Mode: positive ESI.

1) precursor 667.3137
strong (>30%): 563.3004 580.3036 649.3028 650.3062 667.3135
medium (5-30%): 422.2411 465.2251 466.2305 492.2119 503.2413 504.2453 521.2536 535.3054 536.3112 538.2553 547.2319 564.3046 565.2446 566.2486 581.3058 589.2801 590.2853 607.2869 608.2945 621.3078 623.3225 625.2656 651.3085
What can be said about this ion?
Tentative composition C38H43N4O7+. Eluted at 5.7 min.
Peaks:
  465.2251 C26H31N3O5+•
  492.2119 C27H30N3O6+
  538.2553 C29H36N3O7+
  565.2446 C33H33N4O5+
  589.2801 C36H37N4O4+
  590.2853 C33H40N3O7+
  621.3078 C37H41N4O5+
  623.3225 C37H43N4O5+
  625.2656 C35H37N4O7+
  649.3028 C38H41N4O6+
  667.3135 C38H43N4O7+ (precursor)

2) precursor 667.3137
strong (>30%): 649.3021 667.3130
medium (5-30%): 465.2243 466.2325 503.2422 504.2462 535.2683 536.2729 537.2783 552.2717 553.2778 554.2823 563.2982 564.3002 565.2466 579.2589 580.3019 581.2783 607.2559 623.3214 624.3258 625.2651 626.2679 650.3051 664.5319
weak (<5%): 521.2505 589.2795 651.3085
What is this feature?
Tentative composition C38H43N4O7+. A better scan would help confirm this. Eluted at 5.7 min.
Peaks:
  465.2243 C26H31N3O5+•
  466.2325 C26H32N3O5+
  521.2505 C29H35N3O6+•
  537.2783 C37H35N3O+•
  552.2717 C30H38N3O7+
  553.2778 C30H39N3O7+•
  579.2589 C34H35N4O5+
  581.2783 C36H39NO6+•
  589.2795 C36H37N4O4+
  607.2559 C35H35N4O6+
  623.3214 C37H43N4O5+
  625.2651 C35H37N4O7+
  649.3021 C38H41N4O6+
  667.3130 C38H43N4O7+ (precursor)

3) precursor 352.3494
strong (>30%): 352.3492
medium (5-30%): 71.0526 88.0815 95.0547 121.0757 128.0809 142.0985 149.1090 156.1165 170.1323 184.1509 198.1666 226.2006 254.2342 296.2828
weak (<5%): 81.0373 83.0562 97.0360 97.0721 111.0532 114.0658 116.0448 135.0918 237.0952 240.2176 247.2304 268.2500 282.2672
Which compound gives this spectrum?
Low-mass fragments fit 135.0918 C8H11N2+, 121.0757 C7H9N2+, 114.0658 C4H8N3O+. No formula scored well. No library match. Eluted at 5.8 min.

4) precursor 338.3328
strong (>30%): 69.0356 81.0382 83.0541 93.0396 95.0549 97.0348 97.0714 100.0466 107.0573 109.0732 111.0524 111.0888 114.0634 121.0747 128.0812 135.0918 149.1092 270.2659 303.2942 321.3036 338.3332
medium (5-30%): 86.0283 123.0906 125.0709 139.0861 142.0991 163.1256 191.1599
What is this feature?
Losses from the precursor: H2O + NH3 to 303.2942. Low-mass fragments fit 135.0918 C8H11N2+, 125.0709 C6H9N2O+. No formula scored well. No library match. Eluted at 6.0 min.

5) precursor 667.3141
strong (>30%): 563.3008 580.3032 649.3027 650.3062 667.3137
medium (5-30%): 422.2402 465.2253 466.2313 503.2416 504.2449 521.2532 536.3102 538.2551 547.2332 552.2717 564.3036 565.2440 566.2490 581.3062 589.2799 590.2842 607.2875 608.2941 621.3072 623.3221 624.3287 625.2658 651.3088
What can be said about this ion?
Tentative composition C38H43N4O7+. Eluted at 5.7 min.
Peaks:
  465.2253 C26H31N3O5+•
  538.2551 C29H36N3O7+
  547.2332 C33H31N4O4+
  552.2717 C30H38N3O7+
  565.2440 C33H33N4O5+
  589.2799 C36H37N4O4+
  590.2842 C33H40N3O7+
  621.3072 C37H41N4O5+
  623.3221 C37H43N4O5+
  625.2658 C35H37N4O7+
  649.3027 C38H41N4O6+
  667.3137 C38H43N4O7+ (precursor)

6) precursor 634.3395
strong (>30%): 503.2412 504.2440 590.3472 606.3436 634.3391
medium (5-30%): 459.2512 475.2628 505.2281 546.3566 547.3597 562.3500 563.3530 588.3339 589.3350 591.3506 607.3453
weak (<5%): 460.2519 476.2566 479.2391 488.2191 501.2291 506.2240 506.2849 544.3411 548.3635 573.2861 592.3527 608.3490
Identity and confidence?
Losses from the precursor: CO to 606.3436, CO2 to 590.3472, CH2O2 to 588.3339. No formula scored well. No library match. Eluted at 5.8 min.

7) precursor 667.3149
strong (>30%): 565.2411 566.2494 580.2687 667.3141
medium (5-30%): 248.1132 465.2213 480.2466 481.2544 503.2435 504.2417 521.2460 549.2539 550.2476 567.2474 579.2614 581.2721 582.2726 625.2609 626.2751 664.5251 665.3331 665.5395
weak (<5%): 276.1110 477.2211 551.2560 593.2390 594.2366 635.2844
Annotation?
Tentative composition C38H43N4O7+. A better scan would help confirm this. Eluted at 5.5 min.

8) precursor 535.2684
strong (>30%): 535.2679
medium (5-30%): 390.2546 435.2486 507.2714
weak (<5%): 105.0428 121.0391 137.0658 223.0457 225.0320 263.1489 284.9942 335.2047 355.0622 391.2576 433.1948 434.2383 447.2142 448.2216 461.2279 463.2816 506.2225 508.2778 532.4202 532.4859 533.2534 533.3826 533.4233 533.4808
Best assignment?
Tentative composition C30H40NaO7+. A better scan would help confirm this. Eluted at 5.6 min.

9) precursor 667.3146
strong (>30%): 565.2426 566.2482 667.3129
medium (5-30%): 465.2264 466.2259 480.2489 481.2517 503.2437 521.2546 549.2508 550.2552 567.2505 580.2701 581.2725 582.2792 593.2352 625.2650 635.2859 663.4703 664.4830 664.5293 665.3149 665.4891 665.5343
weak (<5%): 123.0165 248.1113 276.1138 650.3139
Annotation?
Tentative composition C38H43N4O7+. Eluted at 5.5 min.
Peaks:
  276.1138 C17H14N3O+
  465.2264 C28H33O6+
  480.2489 C27H34N3O5+
  521.2546 C32H33N4O3+
  549.2508 C33H33N4O4+
  565.2426 C33H33N4O5+
  580.2701 C36H38NO6+
  625.2650 C35H37N4O7+
  635.2859 C37H39N4O6+
  667.3129 C38H43N4O7+ (precursor)

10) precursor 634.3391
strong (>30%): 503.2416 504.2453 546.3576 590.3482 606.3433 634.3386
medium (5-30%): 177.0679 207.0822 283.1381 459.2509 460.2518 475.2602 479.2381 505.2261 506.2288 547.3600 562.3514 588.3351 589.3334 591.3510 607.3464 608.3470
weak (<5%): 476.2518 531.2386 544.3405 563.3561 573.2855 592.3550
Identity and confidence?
Losses from the precursor: CO to 606.3433, CO2 to 590.3482. No formula scored well. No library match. Eluted at 5.9 min.

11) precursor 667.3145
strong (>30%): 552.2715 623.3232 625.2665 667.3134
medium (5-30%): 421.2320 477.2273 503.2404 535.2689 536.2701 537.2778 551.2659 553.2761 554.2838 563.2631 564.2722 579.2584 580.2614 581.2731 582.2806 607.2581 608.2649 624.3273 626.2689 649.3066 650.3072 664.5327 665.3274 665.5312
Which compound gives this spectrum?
Ion C38H43N4O7+, likely [M+H]+ of C38H42N4O7; structure open. Eluted at 5.6 min.
Peaks:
  421.2320 C22H33N2O6+
  503.2404 C29H33N3O5+•
  536.2701 C37H34N3O+
  537.2778 C37H35N3O+•
  551.2659 C33H35N4O4+
  552.2715 C30H38N3O7+
  564.2722 C31H38N3O7+
  579.2584 C34H35N4O5+
  607.2581 C37H37NO7+•
  608.2649 C37H38NO7+
  623.3232 C37H43N4O5+
  625.2665 C35H37N4O7+
  667.3134 C38H43N4O7+ (precursor)

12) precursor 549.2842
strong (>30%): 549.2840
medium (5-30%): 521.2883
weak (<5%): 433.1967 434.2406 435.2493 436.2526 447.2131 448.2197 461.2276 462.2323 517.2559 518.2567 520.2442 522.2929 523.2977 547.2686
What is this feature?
Losses from the precursor: CO to 521.2883, CH4O to 517.2559. No formula scored well. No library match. Eluted at 5.9 min.

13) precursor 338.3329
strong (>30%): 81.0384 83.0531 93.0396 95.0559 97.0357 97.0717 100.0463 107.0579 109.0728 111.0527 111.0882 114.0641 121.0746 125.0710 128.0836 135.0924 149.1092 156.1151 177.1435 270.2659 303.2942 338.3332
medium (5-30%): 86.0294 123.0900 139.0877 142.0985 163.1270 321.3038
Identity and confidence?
Losses from the precursor: H2O + NH3 to 303.2942. Low-mass fragments fit 125.0710 C6H9N2O+. No formula scored well. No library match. Eluted at 6.0 min.

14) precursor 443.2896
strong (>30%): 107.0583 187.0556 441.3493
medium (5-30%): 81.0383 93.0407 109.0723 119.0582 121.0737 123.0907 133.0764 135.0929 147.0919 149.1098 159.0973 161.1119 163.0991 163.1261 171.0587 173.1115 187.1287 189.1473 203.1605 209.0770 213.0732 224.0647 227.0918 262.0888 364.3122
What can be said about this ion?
Low-mass fragments fit 147.0919 C9H11N2+, 133.0764 C8H9N2+. No formula scored well. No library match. Eluted at 5.4 min.

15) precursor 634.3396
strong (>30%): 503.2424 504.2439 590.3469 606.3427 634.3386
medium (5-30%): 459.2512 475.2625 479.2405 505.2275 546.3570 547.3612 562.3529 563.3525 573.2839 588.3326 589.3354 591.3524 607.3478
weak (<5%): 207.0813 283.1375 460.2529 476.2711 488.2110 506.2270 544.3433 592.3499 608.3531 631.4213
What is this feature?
Losses from the precursor: CO to 606.3427, CO2 to 590.3469, CH2O2 to 588.3326. No formula scored well. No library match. Eluted at 5.8 min.

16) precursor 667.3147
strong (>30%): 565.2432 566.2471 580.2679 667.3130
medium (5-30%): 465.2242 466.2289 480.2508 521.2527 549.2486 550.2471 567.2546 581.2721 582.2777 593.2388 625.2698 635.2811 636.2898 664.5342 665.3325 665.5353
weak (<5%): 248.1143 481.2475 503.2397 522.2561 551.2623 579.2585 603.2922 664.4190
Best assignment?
Tentative composition C38H43N4O7+. Eluted at 5.5 min.
Peaks:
  465.2242 C26H31N3O5+•
  481.2475 C31H33N2O3+
  549.2486 C33H33N4O4+
  550.2471 C37H32N3O2+
  565.2432 C33H33N4O5+
  593.2388 C34H33N4O6+
  667.3130 C38H43N4O7+ (precursor)

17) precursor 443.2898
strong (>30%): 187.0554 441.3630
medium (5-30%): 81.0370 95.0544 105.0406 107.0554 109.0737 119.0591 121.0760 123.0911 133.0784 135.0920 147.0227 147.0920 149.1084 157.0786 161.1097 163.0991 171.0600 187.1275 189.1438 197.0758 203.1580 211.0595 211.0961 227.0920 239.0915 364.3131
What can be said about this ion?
Low-mass fragments fit 147.0920 C9H11N2+, 135.0920 C8H11N2+, 123.0911 C7H11N2+, 121.0760 C7H9N2+. No formula scored well. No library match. Eluted at 5.5 min.

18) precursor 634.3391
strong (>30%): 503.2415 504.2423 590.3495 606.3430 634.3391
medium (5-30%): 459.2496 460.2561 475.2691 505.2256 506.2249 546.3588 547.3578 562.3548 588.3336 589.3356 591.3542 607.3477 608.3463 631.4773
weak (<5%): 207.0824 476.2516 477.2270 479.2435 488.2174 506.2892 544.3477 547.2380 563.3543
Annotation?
Losses from the precursor: CO to 606.3430, CO2 to 590.3495, CH2O2 to 588.3336. No formula scored well. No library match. Eluted at 5.9 min.

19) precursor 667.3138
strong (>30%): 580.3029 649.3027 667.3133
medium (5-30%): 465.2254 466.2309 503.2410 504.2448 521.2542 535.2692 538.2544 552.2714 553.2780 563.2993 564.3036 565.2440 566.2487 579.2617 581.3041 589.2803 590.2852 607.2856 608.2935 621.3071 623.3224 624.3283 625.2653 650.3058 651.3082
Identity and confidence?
Tentative composition C38H43N4O7+. Eluted at 5.7 min.
Peaks:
  466.2309 C35H30O+•
  521.2542 C32H33N4O3+
  538.2544 C29H36N3O7+
  552.2714 C30H38N3O7+
  553.2780 C30H39N3O7+•
  565.2440 C33H33N4O5+
  589.2803 C36H37N4O4+
  590.2852 C33H40N3O7+
  621.3071 C37H41N4O5+
  623.3224 C37H43N4O5+
  625.2653 C35H37N4O7+
  649.3027 C38H41N4O6+
  667.3133 C38H43N4O7+ (precursor)

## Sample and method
Organism: Moorena bouillonii
Acquired on: impact HD
Study design: Crude extracts of field-collected -cultured Moorena bouillonii and related Lyngbya cyanobacteria from many tropical sites were profiled by LC-MS/MS for molecular networking. Samples include QC and analysis blanks; sites include shrimp-associated and non-associated collections.
Run details: shrimp association: shrimp; extract: dichloromethane-methanol (2:1); latitude and longitude as deposited: 15.16 N, 145.76 E; setting: Saipan; material: cyanobacterial biomass
Title: Moorena bouillonii extracts
Tags: Cyanobacterium, Moorena bouillonii
